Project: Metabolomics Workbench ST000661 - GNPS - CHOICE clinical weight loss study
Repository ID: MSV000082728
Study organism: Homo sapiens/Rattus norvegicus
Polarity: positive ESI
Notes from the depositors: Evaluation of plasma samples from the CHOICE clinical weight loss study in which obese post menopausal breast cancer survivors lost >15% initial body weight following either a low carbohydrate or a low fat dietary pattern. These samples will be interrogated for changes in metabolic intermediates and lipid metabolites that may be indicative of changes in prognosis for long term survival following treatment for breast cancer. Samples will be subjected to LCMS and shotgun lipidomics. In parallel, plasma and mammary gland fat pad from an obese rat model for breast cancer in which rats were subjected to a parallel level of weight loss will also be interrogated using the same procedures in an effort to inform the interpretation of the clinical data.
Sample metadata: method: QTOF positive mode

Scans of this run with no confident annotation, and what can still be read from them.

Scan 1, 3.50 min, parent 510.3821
111.115 1
123.116 5 C9H15+
151.150 3
153.055 38 C8H9O3+
184.076 17 C12H10NO+
209.115 50
209.135 10
217.120 3
217.138 12
251.129 9 C14H19O4+
417.333 17
433.333 100 C27H45O4+
459.343 30
475.345 24 C29H47O5+
Tentative composition C29H52NO6+. A better scan would help confirm this.
Ranked candidates for C29H51NO6 [M+H]+: CCCCCCCCCCCCCCCCCC1(C)OC(=O)C(CN2C(=O)CCC2C(=O)OC)C1O 28%; not listed 72%

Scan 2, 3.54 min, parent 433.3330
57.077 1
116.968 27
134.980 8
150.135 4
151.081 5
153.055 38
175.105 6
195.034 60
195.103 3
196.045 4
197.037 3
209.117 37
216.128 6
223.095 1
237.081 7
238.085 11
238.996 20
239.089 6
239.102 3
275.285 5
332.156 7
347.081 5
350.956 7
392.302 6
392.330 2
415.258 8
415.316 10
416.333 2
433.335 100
Tentative composition C27H45O4+.

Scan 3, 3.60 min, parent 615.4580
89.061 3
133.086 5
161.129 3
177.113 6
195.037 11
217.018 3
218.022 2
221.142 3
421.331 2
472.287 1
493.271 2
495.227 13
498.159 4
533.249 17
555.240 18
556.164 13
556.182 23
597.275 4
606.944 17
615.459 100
By mass alone: 161.129 C7H17N2O2+, 133.086 C6H13O3+. Often a marker: 133.086 (polyethylene glycol unit); isomers are possible. No formula scored well. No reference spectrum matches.

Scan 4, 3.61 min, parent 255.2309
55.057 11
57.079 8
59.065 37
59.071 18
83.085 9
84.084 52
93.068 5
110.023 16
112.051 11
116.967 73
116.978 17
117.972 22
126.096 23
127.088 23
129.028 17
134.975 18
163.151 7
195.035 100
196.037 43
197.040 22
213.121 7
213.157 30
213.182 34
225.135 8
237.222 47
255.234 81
No formula scored well. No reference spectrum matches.

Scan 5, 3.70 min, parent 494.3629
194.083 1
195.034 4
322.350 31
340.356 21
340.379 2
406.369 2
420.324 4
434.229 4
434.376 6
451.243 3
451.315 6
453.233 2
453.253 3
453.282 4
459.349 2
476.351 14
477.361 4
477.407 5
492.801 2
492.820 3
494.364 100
Tentative composition C25H53NO6P+. A better scan would help confirm this.

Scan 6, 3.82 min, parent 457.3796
109.101 2
116.971 1
135.140 1
147.115 2
160.112 1
187.089 2
189.101 11
199.148 3
213.103 3
396.990 2
422.337 5
437.978 4
439.370 83 C29H47N2O+
440.361 22
457.382 100 C29H49N2O2+ (precursor)
Tentative composition C29H49N2O2+.

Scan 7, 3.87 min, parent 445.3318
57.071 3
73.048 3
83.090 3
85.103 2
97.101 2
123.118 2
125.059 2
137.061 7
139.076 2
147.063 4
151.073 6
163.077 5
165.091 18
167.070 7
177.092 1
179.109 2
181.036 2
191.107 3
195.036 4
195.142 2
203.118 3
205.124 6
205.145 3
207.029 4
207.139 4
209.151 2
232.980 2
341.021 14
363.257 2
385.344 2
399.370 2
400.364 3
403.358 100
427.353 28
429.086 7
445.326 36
Tentative composition C26H46NaO4+. Another ion of the same compound would help confirm this.

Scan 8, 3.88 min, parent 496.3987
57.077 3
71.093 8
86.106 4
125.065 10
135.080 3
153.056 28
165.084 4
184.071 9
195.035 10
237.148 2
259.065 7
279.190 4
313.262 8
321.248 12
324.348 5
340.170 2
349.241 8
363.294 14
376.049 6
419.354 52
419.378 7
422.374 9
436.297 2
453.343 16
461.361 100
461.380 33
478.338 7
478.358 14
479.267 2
Losses from the precursor: H2O + NH3 to 461.361. By mass alone: 153.056 C8H9O3+. No formula scored well. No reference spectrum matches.

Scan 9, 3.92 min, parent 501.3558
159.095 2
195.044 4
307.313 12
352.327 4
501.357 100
Tentative composition C29H50NaO5+. Another ion of the same compound would help confirm this.

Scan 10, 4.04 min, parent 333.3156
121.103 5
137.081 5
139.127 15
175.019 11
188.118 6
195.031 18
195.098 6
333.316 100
Tentative composition C23H41O+. Another ion of the same compound would help confirm this.

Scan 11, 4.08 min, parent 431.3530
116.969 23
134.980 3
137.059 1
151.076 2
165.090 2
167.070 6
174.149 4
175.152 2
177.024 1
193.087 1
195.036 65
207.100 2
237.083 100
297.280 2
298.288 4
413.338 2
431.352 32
Tentative composition C28H47O3+. Another ion of the same compound would help confirm this. Some main peaks are unassigned, so the spectrum may be mixed.

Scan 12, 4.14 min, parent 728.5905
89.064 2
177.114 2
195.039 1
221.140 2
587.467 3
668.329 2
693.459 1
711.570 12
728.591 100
Tentative composition C38H82NO11+. A better scan would help confirm this.

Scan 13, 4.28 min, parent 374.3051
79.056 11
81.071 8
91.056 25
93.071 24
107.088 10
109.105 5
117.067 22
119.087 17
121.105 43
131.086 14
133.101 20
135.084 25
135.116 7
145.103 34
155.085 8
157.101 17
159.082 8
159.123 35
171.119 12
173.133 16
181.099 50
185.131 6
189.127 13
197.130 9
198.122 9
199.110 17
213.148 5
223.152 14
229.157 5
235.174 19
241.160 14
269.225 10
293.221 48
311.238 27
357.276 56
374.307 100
Tentative composition C24H40NO2+.

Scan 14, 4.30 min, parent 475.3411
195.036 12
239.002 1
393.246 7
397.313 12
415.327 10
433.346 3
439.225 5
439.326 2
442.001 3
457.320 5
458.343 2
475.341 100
Ion formula C27H48NaO5+; adduct and structure open. Another ion of the same compound would help confirm this.

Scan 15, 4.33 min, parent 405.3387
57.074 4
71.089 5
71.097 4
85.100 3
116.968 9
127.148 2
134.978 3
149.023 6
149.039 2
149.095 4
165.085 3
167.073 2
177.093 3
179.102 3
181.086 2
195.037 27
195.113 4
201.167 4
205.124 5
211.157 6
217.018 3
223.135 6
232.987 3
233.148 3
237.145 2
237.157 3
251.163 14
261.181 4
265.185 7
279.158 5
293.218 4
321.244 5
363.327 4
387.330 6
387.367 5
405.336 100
Losses from the precursor: C2H2O to 363.327. By mass alone: 127.148 C9H19+. No formula scored well. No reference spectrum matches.

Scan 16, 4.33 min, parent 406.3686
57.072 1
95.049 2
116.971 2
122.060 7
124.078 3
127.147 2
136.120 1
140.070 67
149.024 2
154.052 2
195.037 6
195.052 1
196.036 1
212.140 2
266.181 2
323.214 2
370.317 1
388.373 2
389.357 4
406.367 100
Formula candidates: C26H48NO2+, score 0.18. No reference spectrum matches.
